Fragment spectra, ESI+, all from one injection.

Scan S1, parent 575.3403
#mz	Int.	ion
97.1004	16.9	C7H13+
107.0854	10.3	C8H11+
125.0955	56.8	C8H13O+
126.0997	4.8
135.0807	4.9	C9H11O+
143.1065	10.5	C8H15O2+
153.0905	11.3	C9H13O2+
171.1005	30.0	C9H15O3+
189.1108	64.6	C9H17O4+
190.1178	6.0
199.1320	4.4	C11H19O3+
227.1264	77.7	C12H19O4+
228.1310	10.2
233.0785	3.6
245.1379	37.4	C12H21O5+
261.1095	62.7	C15H17O4+
262.1102	7.5
277.1793	3.7
293.2098	4.7	C18H29O3+
295.1892	8.0	C17H27O4+
337.1032	100.0
338.1066	20.4
365.1356	25.5
366.1406	6.1
369.2252	48.8	C20H33O6+
370.2301	7.7
387.2385	45.6	C20H35O7+ loss of C9H16O4
388.2383	11.8
397.2224	10.1	C21H33O7+ loss of C8H18O4
399.2351	6.9	C21H35O7+ loss of C8H16O4
415.2321	26.5	C21H35O8+ loss of C8H16O3
416.2379	7.5
539.3201	16.3	C29H47O9+ loss of 2 H2O
540.3260	6.8
557.3314	16.2	C29H49O10+ loss of H2O
558.3348	7.6
Interpretation: Best ion formula, uncertain: C29H51O11+. RT = 5.7 min

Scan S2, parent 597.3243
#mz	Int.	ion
97.1009	3.1	C7H13+
125.0970	4.2	C8H13O+
149.0571	2.8
183.0992	3.6
189.1087	2.9
211.0919	4.7	C9H16NaO4+
227.1256	4.8
283.1514	3.4
285.0648	2.6
337.1023	4.3
369.1934	2.8
387.2350	5.3
407.0526	7.5
409.2206	22.6
410.2227	5.6
437.2141	10.6	C21H34NaO8+ loss of C8H16O3
595.3405	26.0
597.3242	100.0	C29H50NaO11+ precursor
Interpretation: The ion is C29H50NaO11+. Likely class: Glycerolipids. RT = 5.7 min

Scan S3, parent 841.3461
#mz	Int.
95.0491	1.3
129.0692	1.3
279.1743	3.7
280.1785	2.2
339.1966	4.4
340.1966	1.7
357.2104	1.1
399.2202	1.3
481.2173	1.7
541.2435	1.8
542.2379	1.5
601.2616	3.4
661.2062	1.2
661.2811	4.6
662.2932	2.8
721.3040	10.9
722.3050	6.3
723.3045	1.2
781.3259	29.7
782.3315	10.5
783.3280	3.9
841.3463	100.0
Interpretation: Neutral losses: C2H4O2 to 781.3259, C6H12O6 to 661.2811. RT = 5.7 min

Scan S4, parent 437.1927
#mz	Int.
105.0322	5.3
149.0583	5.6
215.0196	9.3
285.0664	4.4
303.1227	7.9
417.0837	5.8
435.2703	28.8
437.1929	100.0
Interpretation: Best ion formula, uncertain: C24H30NaO6+. This scan alone may not settle the call. RT = 5.8 min

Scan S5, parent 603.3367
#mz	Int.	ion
97.1021	7.6	C7H13+
125.0954	31.1	C8H13O+
126.0974	3.9
135.0779	3.4
143.1064	5.5	C8H15O2+
153.0911	13.7	C9H13O2+
171.1009	25.5	C9H15O3+
189.1112	43.3	C9H17O4+
227.1262	100.0	C12H19O4+
228.1299	15.0
245.1378	11.2	C12H21O5+
261.1090	6.7	C15H17O4+
337.1017	4.2
365.1336	20.3
379.2100	9.8	C21H31O6+
397.2205	53.3	C21H33O7+
398.2280	11.8
415.2319	62.7	C21H35O8+ loss of C9H16O4
416.2366	13.7
549.3113	5.8
567.3179	12.9	C30H47O10+ loss of 2 H2O
568.3205	4.8
585.3288	13.6	C30H49O11+ loss of H2O
586.3313	5.7
Interpretation: Best ion formula, uncertain: C30H51O12+. Another ion of the same compound would help confirm this. RT = 5.8 min

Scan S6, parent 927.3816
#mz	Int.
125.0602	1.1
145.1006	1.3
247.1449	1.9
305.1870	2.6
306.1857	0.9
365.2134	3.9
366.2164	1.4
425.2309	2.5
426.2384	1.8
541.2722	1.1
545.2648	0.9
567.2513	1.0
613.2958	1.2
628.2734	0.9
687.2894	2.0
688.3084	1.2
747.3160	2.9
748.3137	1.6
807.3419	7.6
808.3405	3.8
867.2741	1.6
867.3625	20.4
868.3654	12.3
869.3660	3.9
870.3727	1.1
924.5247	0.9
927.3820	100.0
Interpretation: Neutral losses: C2H4O2 to 867.3625, C6H12O6 to 747.3160. RT = 5.9 min

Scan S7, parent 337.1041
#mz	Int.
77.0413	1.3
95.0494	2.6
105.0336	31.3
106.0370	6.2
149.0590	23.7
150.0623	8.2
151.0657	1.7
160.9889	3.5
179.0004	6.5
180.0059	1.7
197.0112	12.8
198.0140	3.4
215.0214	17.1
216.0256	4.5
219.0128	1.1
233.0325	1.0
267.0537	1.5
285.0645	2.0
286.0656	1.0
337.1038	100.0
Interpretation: [M+Na]+ of C18H18O5, probably Diethylene glycol dibenzoate, O=C(OCCOCCOC(=O)c1ccccc1)c1ccccc1. RT = 6.0 min

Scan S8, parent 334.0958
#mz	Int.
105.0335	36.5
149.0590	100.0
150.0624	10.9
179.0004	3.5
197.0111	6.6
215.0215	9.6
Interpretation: No confident match or formula. RT = 6.0 min

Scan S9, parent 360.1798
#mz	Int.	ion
105.0331	24.9	C7H5O+
149.0590	100.0	C9H9O2+
150.0623	12.2
Interpretation: Best ion formula, uncertain: C20H26NO5+. RT = 6.0 min

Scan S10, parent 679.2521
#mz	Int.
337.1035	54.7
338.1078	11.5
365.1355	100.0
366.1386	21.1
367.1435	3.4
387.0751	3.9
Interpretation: Ranked ion formulas (unconfirmed): C29H43O18+ (97% of fragment height). RT = 6.2 min

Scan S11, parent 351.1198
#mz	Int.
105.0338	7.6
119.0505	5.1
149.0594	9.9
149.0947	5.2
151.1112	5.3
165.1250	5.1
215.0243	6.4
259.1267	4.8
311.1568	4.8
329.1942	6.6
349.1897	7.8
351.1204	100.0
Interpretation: Best ion formula, uncertain: C21H19O5+. This scan alone may not settle the call. RT = 6.3 min

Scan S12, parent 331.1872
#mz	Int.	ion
105.0334	25.9	C7H5O+
119.0485	9.6	C8H7O+
149.0590	100.0	C9H9O2+ loss of C9H19NaO2
150.0631	14.0
163.0755	12.9	C10H11O2+ loss of C8H17NaO2
Interpretation: [M+Na]+ of C18H28O4; best candidate, uncertain: 2-(2-heptoxyethoxy)ethyl benzoate, CCCCCCCOCCOCCOC(=O)c1ccccc1. This scan alone may not settle the call. RT = 6.4 min.
Ranked candidates for C18H28O4 [M+Na]+: 2-(2-heptoxyethoxy)ethyl benzoate, CCCCCCCOCCOCCOC(=O)c1ccccc1 52% | not listed 48%

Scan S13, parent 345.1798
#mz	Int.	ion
95.0480	3.7
105.0334	100.0	C7H5O+
106.0367	8.5
149.0572	6.0
163.0745	94.7	C10H11O2+ loss of C5H20NaO3P
164.0784	10.5
215.0402	7.5
233.0536	11.7	C7H15NaO5P+ loss of C8H16
289.1171	13.3	C11H23NaO5P+ loss of C4H8
345.1795	60.1	C15H31NaO5P+ precursor
Interpretation: Likely formula C15H31O5P ([M+Na]+, ion C15H31NaO5P+). Likely class: Organic phosphonic acids and derivatives. This scan alone may not settle the call. RT = 6.5 min.
Ranked candidates for C15H31O5P [M+Na]+: butyl 3-dibutoxyphosphorylpropanoate, CCCCOC(=O)CCP(=O)(OCCCC)OCCCC 33% | butyl 2-dibutoxyphosphorylpropanoate, CCCCOC(=O)C(C)P(=O)(OCCCC)OCCCC 5% | not listed 62%

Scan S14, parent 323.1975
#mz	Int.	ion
109.0049	10.2	C2H6O3P+
136.9994	100.0	C3H6O4P+ loss of C12H26O
138.0025	4.4
155.0105	14.1
211.0726	4.2	C7H16O5P+ loss of C8H16
Interpretation: [M+H]+ of C15H31O5P, probably butyl 3-dibutoxyphosphorylpropanoate, CCCCOC(=O)CCP(=O)(OCCCC)OCCCC. Likely class: Organic phosphonic acids and derivatives. RT = 6.5 min.
Ranked candidates for C15H31O5P [M+H]+: butyl 3-dibutoxyphosphorylpropanoate, CCCCOC(=O)CCP(=O)(OCCCC)OCCCC 72% | not listed 28%

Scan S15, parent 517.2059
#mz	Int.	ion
105.0334	11.5	C7H5O+
113.0589	4.4	C6H9O2+
149.0590	100.0	C9H9O2+
150.0617	10.5
193.0860	6.7	C11H13O3+
Interpretation: Best ion formula, uncertain: C27H33O10+. Another ion of the same compound would help confirm this. RT = 6.5 min

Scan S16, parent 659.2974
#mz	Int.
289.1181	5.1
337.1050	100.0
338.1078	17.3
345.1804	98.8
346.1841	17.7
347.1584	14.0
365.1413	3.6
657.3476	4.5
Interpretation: Ranked ion formulas (unconfirmed): C35H48O10P+ (92% of fragment height). RT = 6.5 min

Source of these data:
Organism or sample type: Homo sapiens
Instrument: maXis
Preparation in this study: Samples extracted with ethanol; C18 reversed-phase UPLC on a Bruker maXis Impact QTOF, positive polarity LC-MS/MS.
Clinical group: healthy late preterm infant
Method: C18 RP-UPLC maXis Impact positive mode
Material: oral cavity swab
